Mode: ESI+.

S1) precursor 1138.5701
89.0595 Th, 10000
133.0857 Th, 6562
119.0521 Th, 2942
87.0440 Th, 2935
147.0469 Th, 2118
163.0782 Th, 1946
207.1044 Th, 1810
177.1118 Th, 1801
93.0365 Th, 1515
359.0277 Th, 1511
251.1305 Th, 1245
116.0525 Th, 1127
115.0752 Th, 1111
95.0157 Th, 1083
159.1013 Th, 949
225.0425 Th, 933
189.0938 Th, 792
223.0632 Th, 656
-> Low-mass fragments fit 159.1013 C8H15O3+, 115.0752 C6H11O2+, 89.0595 C4H9O2+, 87.0440 C4H7O2+. It comes off at 8.0 min.

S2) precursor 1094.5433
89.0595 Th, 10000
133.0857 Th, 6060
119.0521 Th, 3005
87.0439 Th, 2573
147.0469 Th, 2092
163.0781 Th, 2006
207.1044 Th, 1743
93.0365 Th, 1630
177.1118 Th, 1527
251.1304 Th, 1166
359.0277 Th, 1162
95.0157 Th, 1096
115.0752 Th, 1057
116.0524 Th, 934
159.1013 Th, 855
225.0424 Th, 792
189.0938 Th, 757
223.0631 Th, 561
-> Low-mass fragments fit 159.1013 C8H15O3+, 115.0752 C6H11O2+, 89.0595 C4H9O2+, 87.0439 C4H7O2+. It comes off at 8.0 min.

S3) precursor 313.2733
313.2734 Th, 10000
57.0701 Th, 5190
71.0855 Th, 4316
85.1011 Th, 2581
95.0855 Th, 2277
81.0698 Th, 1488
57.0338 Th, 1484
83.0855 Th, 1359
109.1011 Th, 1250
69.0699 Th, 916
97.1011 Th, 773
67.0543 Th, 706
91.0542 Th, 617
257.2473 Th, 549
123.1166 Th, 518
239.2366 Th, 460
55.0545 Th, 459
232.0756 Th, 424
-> Fragment formulas: 95.0855 C7H11+, 85.1011 C6H13+, 71.0855 C5H11+, 57.0701 C4H9+. Likely the lipid MG 16:0 (C19H38O4, [M+H-H2O]+). It comes off at 8.1 min.

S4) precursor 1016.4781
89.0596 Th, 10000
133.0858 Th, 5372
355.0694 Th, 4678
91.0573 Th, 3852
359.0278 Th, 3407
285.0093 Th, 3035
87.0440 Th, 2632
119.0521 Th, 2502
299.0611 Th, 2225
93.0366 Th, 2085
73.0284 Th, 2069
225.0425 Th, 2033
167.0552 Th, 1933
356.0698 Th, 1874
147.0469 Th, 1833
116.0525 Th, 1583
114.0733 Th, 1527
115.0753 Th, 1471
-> Low-mass fragments fit 115.0753 C6H11O2+, 89.0596 C4H9O2+, 87.0440 C4H7O2+, 73.0284 C3H5O2+. It comes off at 8.1 min.

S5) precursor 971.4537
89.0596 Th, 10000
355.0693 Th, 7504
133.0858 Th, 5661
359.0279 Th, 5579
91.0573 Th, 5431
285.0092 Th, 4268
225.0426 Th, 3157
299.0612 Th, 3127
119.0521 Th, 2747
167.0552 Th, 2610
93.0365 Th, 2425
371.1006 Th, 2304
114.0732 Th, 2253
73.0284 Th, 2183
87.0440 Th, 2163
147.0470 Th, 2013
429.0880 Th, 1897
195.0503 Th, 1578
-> Low-mass fragments fit 89.0596 C4H9O2+, 87.0440 C4H7O2+, 73.0284 C3H5O2+. It comes off at 8.1 min.

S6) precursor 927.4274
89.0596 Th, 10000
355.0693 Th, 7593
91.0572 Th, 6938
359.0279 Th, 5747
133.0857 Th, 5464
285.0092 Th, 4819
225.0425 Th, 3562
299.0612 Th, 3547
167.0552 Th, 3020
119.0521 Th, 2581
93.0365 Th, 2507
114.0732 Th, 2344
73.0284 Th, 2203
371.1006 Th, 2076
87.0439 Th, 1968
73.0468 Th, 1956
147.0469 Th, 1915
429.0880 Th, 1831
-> Low-mass fragments fit 89.0596 C4H9O2+, 87.0439 C4H7O2+, 73.0284 C3H5O2+. It comes off at 8.1 min.

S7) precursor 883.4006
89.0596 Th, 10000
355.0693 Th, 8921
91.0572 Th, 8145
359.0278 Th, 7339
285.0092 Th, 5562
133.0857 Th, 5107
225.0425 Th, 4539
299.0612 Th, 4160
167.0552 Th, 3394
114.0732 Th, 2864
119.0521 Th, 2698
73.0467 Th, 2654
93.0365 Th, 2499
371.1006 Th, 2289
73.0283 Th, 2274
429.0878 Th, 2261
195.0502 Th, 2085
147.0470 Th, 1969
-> Low-mass fragments fit 89.0596 C4H9O2+, 73.0283 C3H5O2+. It comes off at 8.1 min.

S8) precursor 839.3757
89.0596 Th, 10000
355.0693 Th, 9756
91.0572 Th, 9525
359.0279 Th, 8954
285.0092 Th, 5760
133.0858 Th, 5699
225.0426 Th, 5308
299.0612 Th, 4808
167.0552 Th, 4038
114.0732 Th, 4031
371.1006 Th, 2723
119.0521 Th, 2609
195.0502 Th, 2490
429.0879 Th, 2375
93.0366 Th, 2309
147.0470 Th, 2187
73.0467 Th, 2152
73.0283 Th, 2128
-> Low-mass fragments fit 89.0596 C4H9O2+, 73.0283 C3H5O2+. It comes off at 8.2 min.

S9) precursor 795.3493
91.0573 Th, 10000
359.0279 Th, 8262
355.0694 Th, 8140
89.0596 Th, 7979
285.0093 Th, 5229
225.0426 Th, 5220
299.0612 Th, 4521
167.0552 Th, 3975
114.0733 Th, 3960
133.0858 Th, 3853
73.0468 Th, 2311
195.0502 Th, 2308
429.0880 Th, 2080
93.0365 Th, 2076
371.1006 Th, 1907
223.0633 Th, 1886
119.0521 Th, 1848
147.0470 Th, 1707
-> Low-mass fragments fit 89.0596 C4H9O2+. It comes off at 8.2 min.

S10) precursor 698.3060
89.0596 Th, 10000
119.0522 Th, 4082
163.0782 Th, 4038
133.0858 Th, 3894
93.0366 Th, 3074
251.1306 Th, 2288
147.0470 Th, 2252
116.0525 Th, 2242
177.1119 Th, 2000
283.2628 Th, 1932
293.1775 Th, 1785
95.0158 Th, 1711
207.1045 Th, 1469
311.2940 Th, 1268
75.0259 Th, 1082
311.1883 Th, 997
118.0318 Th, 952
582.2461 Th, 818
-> Low-mass fragments fit 89.0596 C4H9O2+. It comes off at 8.2 min.

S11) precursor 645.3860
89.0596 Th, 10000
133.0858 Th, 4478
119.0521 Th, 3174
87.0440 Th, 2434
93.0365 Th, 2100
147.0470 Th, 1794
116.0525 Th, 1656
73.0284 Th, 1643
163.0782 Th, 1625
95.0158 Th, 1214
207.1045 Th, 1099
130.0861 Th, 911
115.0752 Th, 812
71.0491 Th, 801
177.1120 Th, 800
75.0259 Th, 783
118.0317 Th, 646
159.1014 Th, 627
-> Low-mass fragments fit 130.0861 C6H12NO2+, 115.0752 C6H11O2+, 89.0596 C4H9O2+, 87.0440 C4H7O2+, 73.0284 C3H5O2+. It comes off at 8.3 min.

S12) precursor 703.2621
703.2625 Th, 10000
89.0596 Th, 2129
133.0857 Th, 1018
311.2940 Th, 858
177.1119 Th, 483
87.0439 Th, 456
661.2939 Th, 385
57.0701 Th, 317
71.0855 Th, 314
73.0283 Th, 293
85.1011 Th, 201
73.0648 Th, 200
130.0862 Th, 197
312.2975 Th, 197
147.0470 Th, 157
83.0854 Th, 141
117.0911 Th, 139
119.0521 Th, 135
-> Low-mass fragments fit 89.0596 C4H9O2+, 87.0439 C4H7O2+, 73.0283 C3H5O2+, 71.0855 C5H11+, 57.0701 C4H9+. It comes off at 8.3 min.

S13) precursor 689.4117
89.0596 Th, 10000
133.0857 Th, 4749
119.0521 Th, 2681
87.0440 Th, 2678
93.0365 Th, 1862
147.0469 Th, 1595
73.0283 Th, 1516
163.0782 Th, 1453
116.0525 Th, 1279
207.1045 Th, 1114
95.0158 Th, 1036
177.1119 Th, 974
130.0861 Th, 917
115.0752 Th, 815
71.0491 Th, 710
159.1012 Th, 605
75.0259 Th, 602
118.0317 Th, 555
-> Low-mass fragments fit 130.0861 C6H12NO2+, 115.0752 C6H11O2+, 89.0596 C4H9O2+, 87.0440 C4H7O2+, 73.0283 C3H5O2+. It comes off at 8.3 min.

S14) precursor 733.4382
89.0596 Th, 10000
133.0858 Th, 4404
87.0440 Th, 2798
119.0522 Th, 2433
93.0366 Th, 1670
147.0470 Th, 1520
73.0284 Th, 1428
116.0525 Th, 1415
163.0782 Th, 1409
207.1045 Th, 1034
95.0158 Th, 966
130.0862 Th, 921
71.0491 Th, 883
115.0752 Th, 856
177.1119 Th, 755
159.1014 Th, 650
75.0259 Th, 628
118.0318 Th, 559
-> Low-mass fragments fit 130.0862 C6H12NO2+, 89.0596 C4H9O2+, 87.0440 C4H7O2+, 73.0284 C3H5O2+, 71.0491 C4H7O+. It comes off at 8.3 min.

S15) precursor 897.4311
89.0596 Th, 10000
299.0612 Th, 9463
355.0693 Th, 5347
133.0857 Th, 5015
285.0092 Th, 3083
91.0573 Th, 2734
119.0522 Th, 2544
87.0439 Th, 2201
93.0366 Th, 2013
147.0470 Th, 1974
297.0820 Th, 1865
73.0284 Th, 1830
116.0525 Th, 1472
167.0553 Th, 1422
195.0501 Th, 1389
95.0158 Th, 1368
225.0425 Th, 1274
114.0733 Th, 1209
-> Low-mass fragments fit 89.0596 C4H9O2+, 87.0439 C4H7O2+, 73.0284 C3H5O2+. It comes off at 8.3 min.

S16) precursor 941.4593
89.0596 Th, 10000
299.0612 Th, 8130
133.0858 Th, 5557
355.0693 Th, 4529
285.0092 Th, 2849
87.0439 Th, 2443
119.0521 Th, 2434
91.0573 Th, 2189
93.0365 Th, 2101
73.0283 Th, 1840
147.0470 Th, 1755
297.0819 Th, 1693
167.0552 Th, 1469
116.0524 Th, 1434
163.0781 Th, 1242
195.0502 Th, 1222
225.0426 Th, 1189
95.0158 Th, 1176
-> Low-mass fragments fit 89.0596 C4H9O2+, 87.0439 C4H7O2+, 73.0283 C3H5O2+. It comes off at 8.3 min.

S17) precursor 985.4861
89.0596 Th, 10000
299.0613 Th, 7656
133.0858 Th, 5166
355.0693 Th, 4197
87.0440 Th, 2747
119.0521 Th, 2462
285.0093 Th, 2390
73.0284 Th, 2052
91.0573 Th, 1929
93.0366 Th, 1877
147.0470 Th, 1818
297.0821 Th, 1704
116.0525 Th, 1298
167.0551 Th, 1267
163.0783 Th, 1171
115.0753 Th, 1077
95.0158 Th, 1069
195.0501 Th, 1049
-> Low-mass fragments fit 115.0753 C6H11O2+, 89.0596 C4H9O2+, 87.0440 C4H7O2+, 73.0284 C3H5O2+. It comes off at 8.3 min.

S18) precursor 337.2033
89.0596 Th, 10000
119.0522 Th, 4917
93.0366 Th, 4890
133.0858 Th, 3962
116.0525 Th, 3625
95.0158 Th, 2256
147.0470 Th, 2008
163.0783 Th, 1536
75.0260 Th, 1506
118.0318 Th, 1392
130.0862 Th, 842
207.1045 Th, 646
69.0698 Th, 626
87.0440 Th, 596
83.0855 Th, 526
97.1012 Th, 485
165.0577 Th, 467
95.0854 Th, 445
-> Low-mass fragments fit 130.0862 C6H12NO2+, 89.0596 C4H9O2+, 87.0440 C4H7O2+, 83.0855 C6H11+, 69.0698 C5H9+. It comes off at 8.4 min.

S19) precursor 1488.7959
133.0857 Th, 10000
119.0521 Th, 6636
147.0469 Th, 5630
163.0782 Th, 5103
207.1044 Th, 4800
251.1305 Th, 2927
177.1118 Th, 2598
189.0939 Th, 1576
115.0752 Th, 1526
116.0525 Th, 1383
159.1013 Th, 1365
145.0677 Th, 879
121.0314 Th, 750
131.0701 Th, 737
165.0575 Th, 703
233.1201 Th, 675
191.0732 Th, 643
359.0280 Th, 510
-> Low-mass fragments fit 159.1013 C8H15O3+, 131.0701 C6H11O3+, 115.0752 C6H11O2+. It comes off at 8.4 min.

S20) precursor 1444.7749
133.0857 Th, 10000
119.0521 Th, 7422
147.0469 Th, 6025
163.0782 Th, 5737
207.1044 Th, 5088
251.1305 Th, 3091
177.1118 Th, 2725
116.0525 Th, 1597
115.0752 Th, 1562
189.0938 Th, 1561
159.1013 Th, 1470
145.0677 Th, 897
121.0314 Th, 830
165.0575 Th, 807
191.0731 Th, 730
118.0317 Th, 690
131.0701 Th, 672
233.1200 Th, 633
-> Low-mass fragments fit 159.1013 C8H15O3+, 131.0701 C6H11O3+, 115.0752 C6H11O2+. It comes off at 8.4 min.

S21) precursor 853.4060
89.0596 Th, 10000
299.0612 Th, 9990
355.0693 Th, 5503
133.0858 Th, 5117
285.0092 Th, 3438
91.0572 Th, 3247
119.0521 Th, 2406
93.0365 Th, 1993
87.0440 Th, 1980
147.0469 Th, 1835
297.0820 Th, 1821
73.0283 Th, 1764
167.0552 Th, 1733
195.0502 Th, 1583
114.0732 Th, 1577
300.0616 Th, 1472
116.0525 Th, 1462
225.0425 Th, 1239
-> Low-mass fragments fit 89.0596 C4H9O2+, 87.0440 C4H7O2+, 73.0283 C3H5O2+. It comes off at 8.4 min.

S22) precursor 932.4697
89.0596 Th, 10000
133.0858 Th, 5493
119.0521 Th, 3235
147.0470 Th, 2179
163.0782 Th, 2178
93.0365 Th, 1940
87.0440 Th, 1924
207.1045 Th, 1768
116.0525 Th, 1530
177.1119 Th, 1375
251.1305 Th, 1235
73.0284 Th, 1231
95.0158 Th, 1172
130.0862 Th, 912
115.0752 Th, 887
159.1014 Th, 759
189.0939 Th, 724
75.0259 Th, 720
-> Low-mass fragments fit 130.0862 C6H12NO2+, 115.0752 C6H11O2+, 89.0596 C4H9O2+, 87.0440 C4H7O2+, 73.0284 C3H5O2+. It comes off at 8.4 min.

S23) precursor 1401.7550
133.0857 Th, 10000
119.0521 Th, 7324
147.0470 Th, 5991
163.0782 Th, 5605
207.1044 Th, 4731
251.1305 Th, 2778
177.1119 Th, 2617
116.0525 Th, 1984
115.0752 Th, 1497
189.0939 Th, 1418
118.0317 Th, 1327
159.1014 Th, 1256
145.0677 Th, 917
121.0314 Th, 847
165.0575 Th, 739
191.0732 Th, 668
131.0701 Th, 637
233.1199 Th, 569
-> Low-mass fragments fit 159.1014 C8H15O3+, 131.0701 C6H11O3+, 115.0752 C6H11O2+. It comes off at 8.4 min.

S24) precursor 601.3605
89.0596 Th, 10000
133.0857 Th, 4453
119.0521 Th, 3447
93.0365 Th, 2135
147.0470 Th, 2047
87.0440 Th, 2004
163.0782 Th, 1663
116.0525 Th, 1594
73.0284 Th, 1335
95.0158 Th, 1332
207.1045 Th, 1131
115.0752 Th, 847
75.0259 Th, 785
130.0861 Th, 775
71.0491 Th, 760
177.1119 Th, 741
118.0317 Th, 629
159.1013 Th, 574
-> Low-mass fragments fit 130.0861 C6H12NO2+, 115.0752 C6H11O2+, 89.0596 C4H9O2+, 87.0440 C4H7O2+, 73.0284 C3H5O2+. It comes off at 8.4 min.

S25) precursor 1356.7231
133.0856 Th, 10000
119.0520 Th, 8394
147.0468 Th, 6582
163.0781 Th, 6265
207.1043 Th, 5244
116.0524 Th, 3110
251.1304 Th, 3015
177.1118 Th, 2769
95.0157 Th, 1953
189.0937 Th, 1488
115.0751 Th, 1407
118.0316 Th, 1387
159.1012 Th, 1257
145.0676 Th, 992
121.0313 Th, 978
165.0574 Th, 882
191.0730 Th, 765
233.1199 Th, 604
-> Low-mass fragments fit 159.1012 C8H15O3+, 115.0751 C6H11O2+. It comes off at 8.4 min.

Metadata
Source given for the study: built environment
MS platform: Q Exactive
Preparation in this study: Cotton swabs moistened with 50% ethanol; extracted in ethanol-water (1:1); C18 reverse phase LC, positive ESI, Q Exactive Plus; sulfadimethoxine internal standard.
Extract: 50% ethanol
Material: metal surface swab
Setting: research building
Method: C18 positive ESI Q Exactive Plus
Surface location: building_door_handle
Project: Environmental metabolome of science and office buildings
